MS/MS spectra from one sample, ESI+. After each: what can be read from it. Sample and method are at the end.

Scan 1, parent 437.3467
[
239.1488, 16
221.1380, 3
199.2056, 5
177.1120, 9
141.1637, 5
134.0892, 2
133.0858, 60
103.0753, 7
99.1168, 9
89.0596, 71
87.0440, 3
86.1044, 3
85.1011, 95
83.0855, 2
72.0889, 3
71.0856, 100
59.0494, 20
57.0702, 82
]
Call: Tentatively CCCCCCCCCCCOCCOCCOCCOCCOCCOCCO or a related isomer (C23H48O7, [M+H]+). Likely class: Organooxygen compounds. Elutes at 413 s.
Assigned peaks: 239.1488 C10H23O6+ (loss of C13H26O); 199.2056 C13H27O+; 177.1120 C8H17O4+; 141.1637 C10H21+; 133.0858 C6H13O3+; 103.0753 C5H11O2+; 99.1168 C7H15+; 89.0596 C4H9O2+; 85.1011 C6H13+; 71.0856 C5H11+; 59.0494 C3H7O+; 57.0702 C4H9+
Structure candidates for C23H48O7 [M+H]+, most likely first: 0.58 CCCCCCCCCCCOCCOCCOCCOCCOCCOCCO; 0.42 none of these

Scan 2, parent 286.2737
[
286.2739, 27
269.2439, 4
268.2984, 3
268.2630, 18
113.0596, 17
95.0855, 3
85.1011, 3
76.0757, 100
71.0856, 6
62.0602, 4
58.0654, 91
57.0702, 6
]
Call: Tentatively N-(2-hydroxypropyl)tetradecanamide, CCCCCCCCCCCCCC(=O)NCC(C)O or a related isomer (C17H35NO2, [M+H]+). Likely class: Fatty Acyls. Elutes at 413 s.
Assigned peaks: 286.2739 C17H36NO2+ precursor; 268.2630 C17H34NO+ (loss of H2O); 113.0596 C6H9O2+ (loss of C11H27N); 76.0757 C3H10NO+; 71.0856 C5H11+; 58.0654 C3H8N+; 57.0702 C4H9+
Structure candidates for C17H35NO2 [M+H]+, most likely first: 0.58 N-(2-hydroxypropyl)tetradecanamide, CCCCCCCCCCCCCC(=O)NCC(C)O; 0.42 none of these

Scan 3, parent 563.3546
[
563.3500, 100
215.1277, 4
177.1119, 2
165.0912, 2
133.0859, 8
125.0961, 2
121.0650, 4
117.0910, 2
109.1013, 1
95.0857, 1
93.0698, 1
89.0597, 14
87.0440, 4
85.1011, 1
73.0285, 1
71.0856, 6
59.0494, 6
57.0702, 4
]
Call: Fragments with one fitting formula: 165.0912 C10H13O2+, 133.0859 C6H13O3+, 125.0961 C8H13O+, 121.0650 C8H9O+, 117.0910 C6H13O2+, 109.1013 C8H13+, 95.0857 C7H11+, 93.0698 C7H9+, 89.0597 C4H9O2+, 87.0440 C4H7O2+, 85.1011 C6H13+, 73.0285 C3H5O2+, 71.0856 C5H11+, 59.0494 C3H7O+, 57.0702 C4H9+. Ranked ion formulas (unconfirmed): C30H52NaO8+ 0.10. Elutes at 413 s.

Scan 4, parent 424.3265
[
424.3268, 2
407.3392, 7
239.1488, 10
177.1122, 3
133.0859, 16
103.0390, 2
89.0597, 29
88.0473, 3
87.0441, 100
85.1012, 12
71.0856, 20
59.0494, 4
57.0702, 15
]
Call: Tentative composition C21H46NO7+. Elutes at 413 s.
Assigned peaks: 424.3268 C21H46NO7+ precursor; 239.1488 C10H23O6+ (loss of C11H23NO); 133.0859 C6H13O3+; 89.0597 C4H9O2+; 87.0441 C4H7O2+; 85.1012 C6H13+; 71.0856 C5H11+; 57.0702 C4H9+

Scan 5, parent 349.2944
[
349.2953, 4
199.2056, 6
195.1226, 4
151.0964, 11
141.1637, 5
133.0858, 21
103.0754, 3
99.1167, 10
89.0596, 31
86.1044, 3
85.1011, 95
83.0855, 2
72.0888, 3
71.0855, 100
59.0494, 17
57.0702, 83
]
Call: Tentatively 2-[2-[2-(2-undecoxyethoxy)ethoxy]ethoxy]ethanol, CCCCCCCCCCCOCCOCCOCCOCCO or a related isomer (C19H40O5, [M+H]+). Likely class: Organooxygen compounds. Elutes at 414 s.
Assigned peaks: 349.2953 C19H41O5+ precursor; 199.2056 C13H27O+ (loss of C6H14O4); 151.0964 C6H15O4+ (loss of C13H26O); 141.1637 C10H21+; 99.1167 C7H15+; 85.1011 C6H13+; 71.0855 C5H11+; 59.0494 C3H7O+; 57.0702 C4H9+
Structure candidates for C19H40O5 [M+H]+, most likely first: 0.69 2-[2-[2-(2-undecoxyethoxy)ethoxy]ethoxy]ethanol, CCCCCCCCCCCOCCOCCOCCOCCO; 0.31 none of these

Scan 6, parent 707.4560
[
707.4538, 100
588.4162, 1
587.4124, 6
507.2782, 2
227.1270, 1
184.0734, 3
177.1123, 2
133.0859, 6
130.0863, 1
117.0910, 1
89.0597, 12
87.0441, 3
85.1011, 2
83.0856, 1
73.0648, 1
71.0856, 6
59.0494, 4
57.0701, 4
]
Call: Tentative composition C34H68NaO13+. Another ion of the same compound would help confirm this. Elutes at 415 s.
Assigned peaks: 707.4538 C34H68NaO13+ precursor; 587.4124 C30H60NaO9+ (loss of C4H8O4); 507.2782 C22H44NaO11+; 227.1270 C12H19O4+; 184.0734 C9H12O4+•; 177.1123 C8H17O4+; 133.0859 C6H13O3+; 117.0910 C6H13O2+; 89.0597 C4H9O2+; 87.0441 C4H7O2+; 85.1011 C6H13+; 83.0856 C6H11+; 73.0648 C4H9O+; 71.0856 C5H11+; 59.0494 C3H7O+; 57.0701 C4H9+

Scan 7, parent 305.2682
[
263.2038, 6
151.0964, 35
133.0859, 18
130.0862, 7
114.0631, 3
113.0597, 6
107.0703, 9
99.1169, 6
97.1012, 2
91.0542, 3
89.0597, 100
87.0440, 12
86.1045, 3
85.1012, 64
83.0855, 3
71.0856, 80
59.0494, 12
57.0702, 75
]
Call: Tentatively 2-[2-(2-undecoxyethoxy)ethoxy]ethanol, CCCCCCCCCCCOCCOCCOCCO or a related isomer (C17H36O4, [M+H]+). Likely class: Organooxygen compounds. Elutes at 415 s.
Assigned peaks: 151.0964 C6H15O4+ (loss of C11H22); 113.0597 C6H9O2+ (loss of C11H28O2); 107.0703 C4H11O3+ (loss of C13H26O); 99.1169 C7H15+; 87.0440 C4H7O2+; 85.1012 C6H13+; 71.0856 C5H11+; 59.0494 C3H7O+; 57.0702 C4H9+
Structure candidates for C17H36O4 [M+H]+, most likely first: 0.70 2-[2-(2-undecoxyethoxy)ethoxy]ethanol, CCCCCCCCCCCOCCOCCOCCO; 0.04 2-[2-[2-(2-methyldecoxy)ethoxy]ethoxy]ethanol, CCCCCCCCC(C)COCCOCCOCCO; 0.26 none of these

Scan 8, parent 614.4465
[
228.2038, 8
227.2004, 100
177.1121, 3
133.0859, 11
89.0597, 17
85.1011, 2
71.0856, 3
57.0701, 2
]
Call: Tentatively CCCCCCCCCCCC(=O)OCCOCCOCCOCCOCCOCCOCCOCCOCCO or a related isomer (C30H60O11, [M+NH4]+). Likely class: Fatty Acyls. Elutes at 417 s.
Assigned peaks: 227.2004 C14H27O2+; 133.0859 C6H13O3+; 89.0597 C4H9O2+
Structure candidates for C30H60O11 [M+NH4]+, most likely first: 0.61 CCCCCCCCCCCC(=O)OCCOCCOCCOCCOCCOCCOCCOCCOCCO; 0.39 none of these

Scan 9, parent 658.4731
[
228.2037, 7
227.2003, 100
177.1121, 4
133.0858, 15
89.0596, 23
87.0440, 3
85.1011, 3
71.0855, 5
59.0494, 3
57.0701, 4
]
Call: Tentatively CCCCCCCCCCCC(=O)OCCOCCOCCOCCOCCOCCOCCOCCOCCOCCO or a related isomer (C32H64O12, [M+NH4]+). Likely class: Fatty Acyls. Elutes at 417 s.
Assigned peaks: 227.2003 C14H27O2+; 177.1121 C8H17O4+; 133.0858 C6H13O3+; 89.0596 C4H9O2+; 71.0855 C5H11+
Structure candidates for C32H64O12 [M+NH4]+, most likely first: 0.68 CCCCCCCCCCCC(=O)OCCOCCOCCOCCOCCOCCOCCOCCOCCOCCO; 0.32 none of these

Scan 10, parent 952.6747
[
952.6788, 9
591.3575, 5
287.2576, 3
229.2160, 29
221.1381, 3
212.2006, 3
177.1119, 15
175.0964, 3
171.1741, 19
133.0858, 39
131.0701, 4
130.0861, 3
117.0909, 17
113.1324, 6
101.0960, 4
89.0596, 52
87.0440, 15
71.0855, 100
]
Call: Fragments with one fitting formula: 171.1741 C11H23O+, 133.0858 C6H13O3+, 117.0909 C6H13O2+, 113.1324 C8H17+, 89.0596 C4H9O2+, 87.0440 C4H7O2+, 71.0855 C5H11+. Elutes at 420 s.

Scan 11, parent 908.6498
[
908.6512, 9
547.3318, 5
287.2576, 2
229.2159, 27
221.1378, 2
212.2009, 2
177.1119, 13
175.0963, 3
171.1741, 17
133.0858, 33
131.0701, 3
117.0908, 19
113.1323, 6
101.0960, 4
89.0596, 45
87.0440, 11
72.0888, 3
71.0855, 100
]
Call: Likely formula C44H90O17 ([M+NH4]+, ion C44H94NO17+). This scan alone may not settle the call. Elutes at 420 s.
Assigned peaks: 908.6512 C44H94NO17+ precursor; 547.3318 C24H51O13+; 229.2159 C14H29O2+; 177.1119 C8H17O4+; 171.1741 C11H23O+; 133.0858 C6H13O3+; 117.0908 C6H13O2+; 113.1323 C8H17+; 89.0596 C4H9O2+; 87.0440 C4H7O2+; 71.0855 C5H11+
Structure candidates for C44H90O17 [M+NH4]+, most likely first: 0.18 CCCCCCCCCCCCOCCOCCOCCOCCOCCOCCOCCOCCOCCOCCOCCOCCOCCOCCOCCOCCO; 0.82 none of these

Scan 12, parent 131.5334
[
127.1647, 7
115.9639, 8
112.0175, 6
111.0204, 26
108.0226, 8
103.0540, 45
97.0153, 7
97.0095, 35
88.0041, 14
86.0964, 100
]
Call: No confident match or formula. Elutes at 420 s.

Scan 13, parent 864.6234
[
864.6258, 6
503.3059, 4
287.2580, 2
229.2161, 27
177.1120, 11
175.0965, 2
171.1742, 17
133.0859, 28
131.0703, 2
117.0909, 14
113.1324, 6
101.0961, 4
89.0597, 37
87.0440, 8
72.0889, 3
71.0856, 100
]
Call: Likely formula C42H86O16 ([M+NH4]+, ion C42H90NO16+). This scan alone may not settle the call. Elutes at 421 s.
Assigned peaks: 864.6258 C42H90NO16+ precursor; 503.3059 C22H47O12+; 229.2161 C14H29O2+; 177.1120 C8H17O4+; 171.1742 C11H23O+; 133.0859 C6H13O3+; 117.0909 C6H13O2+; 113.1324 C8H17+; 89.0597 C4H9O2+; 87.0440 C4H7O2+; 71.0856 C5H11+
Structure candidates for C42H86O16 [M+NH4]+, most likely first: 0.27 CCCCCCCCCCCCOCCOCCOCCOCCOCCOCCOCCOCCOCCOCCOCCOCCOCCOCCOCCO; 0.73 none of these

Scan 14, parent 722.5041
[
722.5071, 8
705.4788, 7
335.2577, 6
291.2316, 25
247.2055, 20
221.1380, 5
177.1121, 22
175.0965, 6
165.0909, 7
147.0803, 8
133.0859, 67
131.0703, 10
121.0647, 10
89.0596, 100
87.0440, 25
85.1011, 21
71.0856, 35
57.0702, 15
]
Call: Tentatively CCCCCCCCCc1ccc(OCCOCCOCCOCCOCCOCCOCCOCCOCCOCCOCCO)cc1 or a related isomer (C37H68O12, [M+NH4]+). Likely class: Phenol ethers. Elutes at 421 s.
Assigned peaks: 722.5071 C37H72NO12+ precursor; 705.4788 C37H69O12+ (loss of NH3); 335.2577 C21H35O3+; 291.2316 C19H31O2+; 247.2055 C17H27O+; 221.1380 C10H21O5+; 177.1121 C8H17O4+; 175.0965 C8H15O4+; 165.0909 C10H13O2+; 147.0803 C10H11O+; 133.0859 C6H13O3+; 131.0703 C6H11O3+; 121.0647 C8H9O+; 89.0596 C4H9O2+; 87.0440 C4H7O2+; 85.1011 C6H13+; 71.0856 C5H11+; 57.0702 C4H9+
Structure candidates for C37H68O12 [M+NH4]+, most likely first: 0.37 CCCCCCCCCc1ccc(OCCOCCOCCOCCOCCOCCOCCOCCOCCOCCOCCO)cc1; 0.11 CCCCCCC(C)(C)c1ccc(OCCOCCOCCOCCOCCOCCOCCOCCOCCOCCOCCO)cc1; 0.06 CCC(C)CCC(CC)c1ccc(OCCOCCOCCOCCOCCOCCOCCOCCOCCOCCOCCO)cc1; 0.46 none of these

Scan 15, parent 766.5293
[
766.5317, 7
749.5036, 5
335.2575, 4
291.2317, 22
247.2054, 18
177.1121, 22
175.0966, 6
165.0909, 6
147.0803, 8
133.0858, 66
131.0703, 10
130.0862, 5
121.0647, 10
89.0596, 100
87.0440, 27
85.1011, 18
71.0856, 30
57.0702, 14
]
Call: Tentatively CCCCCCCCCc1ccc(OCCOCCOCCOCCOCCOCCOCCOCCOCCOCCOCCOCCO)cc1 or a related isomer (C39H72O13, [M+NH4]+). Elutes at 422 s.
Assigned peaks: 766.5317 C39H76NO13+ precursor; 749.5036 C39H73O13+ (loss of NH3); 335.2575 C21H35O3+; 291.2317 C19H31O2+; 247.2054 C17H27O+; 177.1121 C8H17O4+; 175.0966 C8H15O4+; 165.0909 C10H13O2+; 147.0803 C10H11O+; 133.0858 C6H13O3+; 131.0703 C6H11O3+; 121.0647 C8H9O+; 89.0596 C4H9O2+; 87.0440 C4H7O2+; 85.1011 C6H13+; 71.0856 C5H11+; 57.0702 C4H9+
Structure candidates for C39H72O13 [M+NH4]+, most likely first: 0.33 CCCCCCCCCc1ccc(OCCOCCOCCOCCOCCOCCOCCOCCOCCOCCOCCOCCO)cc1; 0.04 CCCCCCC(C)(C)c1ccc(OCCOCCOCCOCCOCCOCCOCCOCCOCCOCCOCCOCCO)cc1; 0.63 none of these

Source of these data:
Source given for the study: built environment
Mass spectrometer: Q Exactive
Material: metal surface swab
Method: C18 positive ESI Q Exactive Plus
Extract: 50% ethanol
Surface location: microwave handle
Setting: office building
Dataset: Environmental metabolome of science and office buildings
Keywords: built environment
